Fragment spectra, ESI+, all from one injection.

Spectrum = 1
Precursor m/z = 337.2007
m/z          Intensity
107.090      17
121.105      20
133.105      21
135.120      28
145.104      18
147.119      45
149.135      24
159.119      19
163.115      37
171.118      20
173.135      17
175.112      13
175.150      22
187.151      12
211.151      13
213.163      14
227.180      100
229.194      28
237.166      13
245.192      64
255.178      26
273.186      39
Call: Tentative composition C19H29O5+. This scan alone may not settle the call. RT = 4.0 min

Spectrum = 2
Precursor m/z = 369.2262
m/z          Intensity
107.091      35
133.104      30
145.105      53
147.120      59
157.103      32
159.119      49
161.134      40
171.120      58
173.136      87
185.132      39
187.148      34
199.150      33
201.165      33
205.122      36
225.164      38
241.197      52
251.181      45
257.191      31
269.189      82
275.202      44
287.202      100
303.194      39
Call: Tentative composition C20H33O6+. This scan alone may not settle the call. RT = 4.0 min

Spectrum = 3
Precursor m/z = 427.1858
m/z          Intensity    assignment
147.118      2
149.138      2
177.131      2
241.195      4
259.207      4
268.097      100          C16H14NO3+
269.100      17
277.218      3
287.199      10
305.209      4
316.224      2
334.236      4
362.233      3
Call: Tentative composition C23H27N2O6+. This scan alone may not settle the call. Confidence 0.74. RT = 4.1 min

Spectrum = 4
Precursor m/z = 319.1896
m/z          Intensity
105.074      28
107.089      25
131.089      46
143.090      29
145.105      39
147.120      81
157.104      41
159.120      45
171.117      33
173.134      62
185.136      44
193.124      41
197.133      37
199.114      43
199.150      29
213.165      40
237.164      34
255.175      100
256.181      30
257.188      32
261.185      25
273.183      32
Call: C19H27O4+; most likely C19H26O4 as [M+H]+. No structure assigned. RT = 4.1 min

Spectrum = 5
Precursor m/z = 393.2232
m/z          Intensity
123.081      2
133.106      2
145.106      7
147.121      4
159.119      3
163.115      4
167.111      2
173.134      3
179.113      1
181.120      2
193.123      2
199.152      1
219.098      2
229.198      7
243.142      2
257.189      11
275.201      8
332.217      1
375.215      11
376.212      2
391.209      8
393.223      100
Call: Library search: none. Formula: undetermined. Mass differences fit H2O to 375.215. Fragments with one fitting formula: 173.134 C13H17+. RT = 4.1 min

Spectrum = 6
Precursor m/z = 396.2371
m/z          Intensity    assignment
107.091      8
119.089      11
121.103      13           C9H13+
135.119      9
145.103      21           C11H13+
147.121      13
159.119      29           C12H15+
163.113      16           C11H15O+
167.110      8
173.136      19
179.109      10
193.124      9            C12H17O2+
213.163      11
229.195      65           C17H25+
230.198      9
239.178      16
257.191      100          C18H25O+
258.195      14
275.202      59           C18H27O2+
285.186      12           C19H25O2+
303.194      11
394.228      13
Call: Tentative composition C21H34NO6+. Confidence 0.85. RT = 4.1 min

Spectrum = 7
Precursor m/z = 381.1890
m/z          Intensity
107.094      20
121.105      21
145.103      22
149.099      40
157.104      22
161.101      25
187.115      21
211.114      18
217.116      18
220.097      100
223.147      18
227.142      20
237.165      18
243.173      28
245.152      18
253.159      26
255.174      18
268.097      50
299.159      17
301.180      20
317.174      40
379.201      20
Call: C20H29O7+; most likely C20H28O7 as [M+H]+. No structure assigned. Some main peaks are unassigned, so the spectrum may be mixed. RT = 4.1 min

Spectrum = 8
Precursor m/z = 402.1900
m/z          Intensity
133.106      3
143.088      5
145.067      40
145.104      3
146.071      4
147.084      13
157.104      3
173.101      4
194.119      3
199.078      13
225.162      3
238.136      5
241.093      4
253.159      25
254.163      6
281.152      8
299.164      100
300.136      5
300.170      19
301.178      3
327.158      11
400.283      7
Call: Tentative composition C22H28NO6+. This scan alone may not settle the call. RT = 4.1 min

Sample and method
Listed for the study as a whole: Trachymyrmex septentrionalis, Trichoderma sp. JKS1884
MS platform: maXis
Extract: dichloromethane:methanol 2:1
Time: day 4
Treatment: untreated (dry)
Material: fungus garden
Study: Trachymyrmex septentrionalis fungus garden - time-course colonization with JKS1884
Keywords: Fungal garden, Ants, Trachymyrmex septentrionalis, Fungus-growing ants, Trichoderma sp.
